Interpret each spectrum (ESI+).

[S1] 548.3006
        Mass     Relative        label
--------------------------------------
    119.0858          228     C9H11+
    133.0650           49     C9H9O+
    263.1276           80  C15H19O4+
    307.1182           31
    397.2020           93  C24H29O5+
    411.1814           51  C24H27O6+
    531.2750         1000 C33H39O6+ loss of NH3
    548.3030          373 C33H42NO6+ (precursor)
ID: Ion C33H42NO6+, likely [M+NH4]+ of C33H38O6; structure open. Estimated probability 0.90. Retention 2.2 min.

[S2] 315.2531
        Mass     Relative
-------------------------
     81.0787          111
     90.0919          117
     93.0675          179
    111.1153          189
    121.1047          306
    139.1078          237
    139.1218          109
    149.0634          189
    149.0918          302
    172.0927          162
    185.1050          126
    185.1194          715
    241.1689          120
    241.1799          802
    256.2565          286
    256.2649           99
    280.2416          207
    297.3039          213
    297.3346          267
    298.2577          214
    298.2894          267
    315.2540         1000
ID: Likely Dibutyl sebacate, CCCCOC(=O)CCCCCCCCC(=O)OCCCC or a close isomer (C18H34O4, [M+H]+). Retention 2.4 min.

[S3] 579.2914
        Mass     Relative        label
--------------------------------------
    301.1404         1000 C16H22NaO4+
    301.2097          157
    579.2912          213 C32H44NaO8+ (precursor)
ID: Ion formula probably C32H44NaO8+. Estimated probability 0.77. Retention 2.3 min.

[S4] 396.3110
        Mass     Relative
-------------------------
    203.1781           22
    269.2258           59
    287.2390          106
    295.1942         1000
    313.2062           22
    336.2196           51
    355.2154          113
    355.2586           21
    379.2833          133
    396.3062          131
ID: Ion formula probably C23H42NO4+. This scan alone may not settle the call. Much of the strong signal is not assigned to this ion. Retention 2.2 min.

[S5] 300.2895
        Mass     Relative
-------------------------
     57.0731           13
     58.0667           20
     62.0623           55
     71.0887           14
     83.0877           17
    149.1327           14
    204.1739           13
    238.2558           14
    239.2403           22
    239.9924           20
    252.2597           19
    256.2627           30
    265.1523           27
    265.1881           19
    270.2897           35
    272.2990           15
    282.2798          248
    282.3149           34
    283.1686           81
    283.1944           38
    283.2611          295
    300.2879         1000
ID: Ion formula C18H38NO2+; adduct and structure open. Retention 2.3 min.

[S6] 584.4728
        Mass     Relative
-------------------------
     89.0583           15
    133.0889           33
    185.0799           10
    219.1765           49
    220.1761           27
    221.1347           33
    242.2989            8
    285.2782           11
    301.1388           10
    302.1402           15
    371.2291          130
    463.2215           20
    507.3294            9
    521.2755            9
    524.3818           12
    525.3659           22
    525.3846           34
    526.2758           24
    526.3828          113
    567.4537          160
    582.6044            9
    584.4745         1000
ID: Ion formula probably C30H66NO9+. This scan alone may not settle the call. Retention 2.4 min.

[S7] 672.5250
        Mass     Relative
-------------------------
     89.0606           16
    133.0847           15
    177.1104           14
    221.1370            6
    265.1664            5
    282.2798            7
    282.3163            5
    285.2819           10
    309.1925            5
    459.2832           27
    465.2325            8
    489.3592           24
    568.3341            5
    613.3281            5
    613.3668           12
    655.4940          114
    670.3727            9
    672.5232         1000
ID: Ion formula probably C34H74NO11+. This scan alone may not settle the call. Retention 2.4 min.

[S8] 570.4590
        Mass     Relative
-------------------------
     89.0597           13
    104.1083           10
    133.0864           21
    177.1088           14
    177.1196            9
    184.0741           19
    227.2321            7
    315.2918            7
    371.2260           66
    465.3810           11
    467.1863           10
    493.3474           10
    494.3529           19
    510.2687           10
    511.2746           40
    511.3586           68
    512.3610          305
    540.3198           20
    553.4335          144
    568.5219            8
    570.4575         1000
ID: Ion C29H64NO9+, likely [M+NH4]+ of C29H60O9; structure open. Retention 2.1 min.

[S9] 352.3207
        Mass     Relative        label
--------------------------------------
     59.0634           34
     67.0544           23      C5H7+
     74.0997          104
     81.0694           26      C6H9+
     95.0873           29
    109.0997           16
    123.1160           14
    135.1199           21
    137.1311           34
    149.1356           13
    151.1152           13
    153.1321           20
    161.1331           11
    187.1486           14
    223.1712           14
    251.1982           17
    279.1100           24
    282.2752           15
    307.2942           33
    317.2827           53 C22H37O+ loss of H2O + NH3
    335.2934          392 C22H39O2+ loss of NH3
    352.3216         1000 C22H42NO2+ (precursor)
ID: Ion formula probably C22H42NO2+. This scan alone may not settle the call. Estimated probability 0.83. Retention 2.1 min.

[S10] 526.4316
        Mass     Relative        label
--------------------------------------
     89.0623           13
    133.0877           59
    177.1113           30
    195.1265            6
    221.1388           22
    239.1441           13
    283.1721           17
    327.2029          271  C14H31O8+
    341.3072           91
    354.3255            8
    508.2903            7
    508.3279           13
    509.3920           34
    509.4165           44
    526.4285         1000 C27H60NO8+ (precursor)
ID: Ion C27H60NO8+, likely [M+NH4]+ of C27H56O8; structure open. This scan alone may not settle the call. Estimated probability 0.86. Retention 2.0 min.

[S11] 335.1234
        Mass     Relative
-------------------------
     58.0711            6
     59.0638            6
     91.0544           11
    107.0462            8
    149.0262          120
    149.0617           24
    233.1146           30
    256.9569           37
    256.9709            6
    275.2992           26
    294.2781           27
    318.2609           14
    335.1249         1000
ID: Ion formula probably C19H20NaO4+. This scan alone may not settle the call. Retention 2.5 min.

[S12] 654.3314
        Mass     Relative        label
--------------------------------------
    393.0864           21
    525.1788           87 C25H35O8P2+
    581.2425          354 C29H43O8P2+ loss of C4H11N
    637.3047         1000 C33H51O8P2+ loss of NH3
    654.3311          251 C33H54NO8P2+ (precursor)
ID: Tentatively CC(C)(C)c1ccc(OP2(=O)OCC3(CO2)COP(=O)(Oc2ccc(C(C)(C)C)cc2C(C)(C)C)OC3)c(C(C)(C)C)c1 (C33H50O8P2, [M+NH4]+). Estimated probability 0.63. Retention 2.6 min.
Structure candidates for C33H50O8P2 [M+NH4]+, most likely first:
  CC(C)(C)c1ccc(OP2(=O)OCC3(CO2)COP(=O)(Oc2ccc(C(C)(C)C)cc2C(C)(C)C)OC3)c(C(C)(C)C)c1, p=0.63
  not listed, p=0.37

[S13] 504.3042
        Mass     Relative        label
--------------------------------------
    140.1388           18
    141.1462           17
    195.0072           12
    341.3016           85
    341.3290           14
    364.3187           25 C21H43NNaO2+
    365.3211           33
    390.3492           23
    391.3430           72
    392.3331           48
    443.2491           84
    443.2678           36
    461.2646          554 C21H43NaO7P+ loss of C2H5N
    504.3069         1000 C23H48NNaO7P+ (precursor)
ID: A weak lead: LPE 18:0, C23H48NO7P, [M+Na]+. This scan alone may not settle the call. Estimated probability 0.55. Retention 2.5 min.

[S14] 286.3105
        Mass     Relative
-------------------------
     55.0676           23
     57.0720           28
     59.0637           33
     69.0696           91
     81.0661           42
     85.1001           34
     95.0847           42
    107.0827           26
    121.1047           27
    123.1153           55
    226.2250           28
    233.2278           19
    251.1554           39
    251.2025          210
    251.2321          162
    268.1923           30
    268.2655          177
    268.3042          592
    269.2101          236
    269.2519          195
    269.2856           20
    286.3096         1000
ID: Ion formula probably C18H40NO+. Retention 2.2 min.

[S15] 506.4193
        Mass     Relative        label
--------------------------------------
    228.2680         1000   C15H34N+
    365.3043          292  C23H41O3+
    506.4175          143 C31H56NO4+ (precursor)
ID: Ion formula probably C31H56NO4+. This scan alone may not settle the call. Estimated probability 0.71. Retention 1.9 min.

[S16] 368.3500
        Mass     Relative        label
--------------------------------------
     59.0605           11
     83.0876           17
     88.1124          135    C5H14N+
     89.1148           51
     93.0729           10
    102.0926           12
    123.1182           11
    179.1001           17
    277.2122           10
    281.2015           14
    309.2805          324 C20H37O2+ loss of C3H9N
    310.1901           11
    310.3063           14
    323.3238           11
    333.2698           18
    333.3033           38
    350.3055           15
    350.3399           65 C23H44NO+ loss of H2O
    351.2028           19
    351.2353           37
    351.2862           54
    368.3524         1000 C23H46NO2+ (precursor)
ID: Ion formula probably C23H46NO2+. This scan alone may not settle the call. Estimated probability 0.82. Retention 2.3 min.

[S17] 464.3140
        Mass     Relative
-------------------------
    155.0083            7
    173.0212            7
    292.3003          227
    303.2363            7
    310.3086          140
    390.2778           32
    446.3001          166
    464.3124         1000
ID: Ion formula C23H47NO6P+; adduct and structure open. This scan alone may not settle the call. Retention 2.3 min.

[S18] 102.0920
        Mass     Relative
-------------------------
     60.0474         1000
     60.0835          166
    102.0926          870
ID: Ion formula probably C5H12NO+. Retention 2.2 min.

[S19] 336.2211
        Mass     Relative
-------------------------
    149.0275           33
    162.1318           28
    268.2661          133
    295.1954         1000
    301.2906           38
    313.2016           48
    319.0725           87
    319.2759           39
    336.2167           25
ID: Ranked ion formulas (unconfirmed): C16H34NO4S+ (score 0.22, explains 45%). Retention 2.3 min.

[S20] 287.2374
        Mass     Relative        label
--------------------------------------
     69.0736           23
     83.0867           33
    107.0493          102     C7H7O+
    109.1025           61
    121.0642           31     C8H9O+
    133.0666           28
    135.0807          263    C9H11O+
    147.0812           41   C10H11O+
    149.0954           70   C10H13O+
    161.0952           59
    163.1122           17   C11H15O+
    165.1643           18    C12H21+
    175.1100           55
    177.1249           17
    189.1249           41
    203.1434           44 C14H19O+ loss of C6H12
    217.1595           23 C15H21O+ loss of C5H10
    231.1781           65
    269.2952           21
    270.2281           26
    270.2927           16
    287.2377         1000 C20H31O+ (precursor)
ID: Ion formula probably C20H31O+. This scan alone may not settle the call. Estimated probability 0.71. Retention 2.3 min.
Structure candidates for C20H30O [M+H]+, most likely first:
  14-Isopropylpodocarpa-8,11,13-trien-13-ol, CC(C)c1c(O)ccc2c1CCC1C(C)(C)CCCC21C, p=0.14
  Ferruginol, CC(C)c1cc2c(cc1O)C1(C)CCCC(C)(C)C1CC2, p=0.10
  11-oxomiltiradiene, CC(C)C1=CC(=O)C2=C(CCC3C(C)(C)CCCC23C)C1, p=0.03
  not listed, p=0.73

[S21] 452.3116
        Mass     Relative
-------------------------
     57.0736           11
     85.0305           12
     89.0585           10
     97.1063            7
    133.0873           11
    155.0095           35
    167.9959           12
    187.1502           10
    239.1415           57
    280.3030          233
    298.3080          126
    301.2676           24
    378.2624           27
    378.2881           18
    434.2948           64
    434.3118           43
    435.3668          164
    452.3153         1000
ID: Ion formula probably C22H47NO6P+. This scan alone may not settle the call. Retention 2.4 min.

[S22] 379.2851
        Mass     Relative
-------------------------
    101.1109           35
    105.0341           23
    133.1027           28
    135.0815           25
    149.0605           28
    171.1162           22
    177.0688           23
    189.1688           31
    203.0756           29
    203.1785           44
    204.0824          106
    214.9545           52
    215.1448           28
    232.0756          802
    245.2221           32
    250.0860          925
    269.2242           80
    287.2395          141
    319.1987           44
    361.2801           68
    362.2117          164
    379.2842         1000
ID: Ion formula probably C23H39O4+. This scan alone may not settle the call. Much of the strong signal is not assigned to this ion. Retention 2.1 min.

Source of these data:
Organism or sample type: Mus musculus
Material: dorsal root ganglia
Strain: C57BL/6
Treatment: high-fat diet
Time: 16 weeks of age
Data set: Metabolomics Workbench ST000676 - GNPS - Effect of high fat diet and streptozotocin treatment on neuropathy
